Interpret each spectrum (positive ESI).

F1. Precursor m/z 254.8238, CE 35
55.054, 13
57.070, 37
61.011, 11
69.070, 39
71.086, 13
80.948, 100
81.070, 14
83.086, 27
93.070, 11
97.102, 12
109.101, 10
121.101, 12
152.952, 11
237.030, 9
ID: Probably not a sample metabolite as such: salt cluster ion, Cl4Na5+. A better scan would help confirm this. Estimated probability 0.95. The spectrum may be mixed. Elutes at 42 s.

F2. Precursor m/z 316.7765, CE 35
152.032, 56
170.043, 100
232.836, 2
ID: Reads as inorganic or metal-containing ion. A better scan would help confirm this. Estimated probability 0.78. The spectrum may be mixed. Elutes at 43 s.

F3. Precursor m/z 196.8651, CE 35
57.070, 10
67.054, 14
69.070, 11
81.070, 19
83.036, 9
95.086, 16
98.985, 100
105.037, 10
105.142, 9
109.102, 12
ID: Formula: undetermined. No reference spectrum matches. The spectrum may be mixed. Elutes at 43 s.

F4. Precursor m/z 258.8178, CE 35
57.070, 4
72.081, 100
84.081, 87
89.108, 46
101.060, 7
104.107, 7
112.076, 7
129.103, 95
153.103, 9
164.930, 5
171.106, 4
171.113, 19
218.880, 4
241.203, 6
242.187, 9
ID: Reads as inorganic or metal-containing ion. A better scan would help confirm this. Estimated probability 0.78. The spectrum may be mixed. Elutes at 42 s.

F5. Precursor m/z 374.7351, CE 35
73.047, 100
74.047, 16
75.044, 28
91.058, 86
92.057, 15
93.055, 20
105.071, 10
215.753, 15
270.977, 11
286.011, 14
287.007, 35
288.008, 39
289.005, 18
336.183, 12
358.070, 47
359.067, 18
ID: Reads as inorganic or metal-containing ion. A better scan would help confirm this. Estimated probability 0.78. The spectrum may be mixed. Elutes at 43 s.

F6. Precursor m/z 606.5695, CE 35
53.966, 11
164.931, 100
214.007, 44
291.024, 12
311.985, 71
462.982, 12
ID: Reads as inorganic or metal-containing ion. Estimated probability 0.80. Elutes at 43 s.

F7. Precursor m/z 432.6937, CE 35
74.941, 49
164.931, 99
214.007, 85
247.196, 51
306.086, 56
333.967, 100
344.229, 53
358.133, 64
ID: Reads as inorganic or metal-containing ion. A better scan would help confirm this. Estimated probability 0.78. Elutes at 43 s.

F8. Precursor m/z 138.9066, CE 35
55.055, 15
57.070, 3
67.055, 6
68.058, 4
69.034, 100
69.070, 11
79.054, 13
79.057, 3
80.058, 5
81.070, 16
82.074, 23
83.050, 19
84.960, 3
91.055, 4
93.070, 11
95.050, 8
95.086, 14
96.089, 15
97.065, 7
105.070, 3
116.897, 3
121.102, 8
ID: Formula: undetermined. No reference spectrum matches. The spectrum may be mixed. Elutes at 43 s.

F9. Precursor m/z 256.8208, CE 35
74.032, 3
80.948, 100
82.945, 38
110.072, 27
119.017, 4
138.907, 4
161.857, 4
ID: Reads as inorganic or metal-containing ion. Estimated probability 0.80. Elutes at 42 s.

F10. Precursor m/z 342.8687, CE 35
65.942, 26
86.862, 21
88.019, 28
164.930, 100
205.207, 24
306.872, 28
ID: Reads as inorganic or metal-containing ion. Estimated probability 0.65. Elutes at 41 s.

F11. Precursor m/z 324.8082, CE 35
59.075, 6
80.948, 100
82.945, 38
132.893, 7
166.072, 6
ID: Reads as inorganic or metal-containing ion. Estimated probability 0.65. Elutes at 41 s.

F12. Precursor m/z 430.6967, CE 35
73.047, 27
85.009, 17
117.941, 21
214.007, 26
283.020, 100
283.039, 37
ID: Reads as inorganic or metal-containing ion. A better scan would help confirm this. Estimated probability 0.78. The spectrum may be mixed. Elutes at 42 s.

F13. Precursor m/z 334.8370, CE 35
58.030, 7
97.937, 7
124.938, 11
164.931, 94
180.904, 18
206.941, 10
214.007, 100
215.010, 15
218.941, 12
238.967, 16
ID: Reads as inorganic or metal-containing ion. Estimated probability 0.80. The spectrum may be mixed. Elutes at 41 s.

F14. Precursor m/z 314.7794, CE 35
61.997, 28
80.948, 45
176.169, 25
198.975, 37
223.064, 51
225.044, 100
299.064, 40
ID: Reads as siloxane background ion. Estimated probability 0.95. Elutes at 42 s.

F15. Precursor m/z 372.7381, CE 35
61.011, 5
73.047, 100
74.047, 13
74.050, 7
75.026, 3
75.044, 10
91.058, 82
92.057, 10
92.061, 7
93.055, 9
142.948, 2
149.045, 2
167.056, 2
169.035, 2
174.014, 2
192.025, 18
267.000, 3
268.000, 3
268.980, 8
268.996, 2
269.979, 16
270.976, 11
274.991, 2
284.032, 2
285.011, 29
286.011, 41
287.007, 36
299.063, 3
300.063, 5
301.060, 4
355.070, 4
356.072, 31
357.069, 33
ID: Reads as inorganic or metal-containing ion. A better scan would help confirm this. Estimated probability 0.78. The spectrum may be mixed. Elutes at 42 s.

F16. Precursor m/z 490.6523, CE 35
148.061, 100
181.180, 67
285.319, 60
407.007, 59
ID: Reads as inorganic or metal-containing ion. A better scan would help confirm this. Estimated probability 0.78. Elutes at 43 s.

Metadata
Organism or sample type: Vibrio cholerae
MS platform: Thermo Fusion Orbitrap
Strain: N16961 background
Material: bacterial cells
Method: rp pos
Run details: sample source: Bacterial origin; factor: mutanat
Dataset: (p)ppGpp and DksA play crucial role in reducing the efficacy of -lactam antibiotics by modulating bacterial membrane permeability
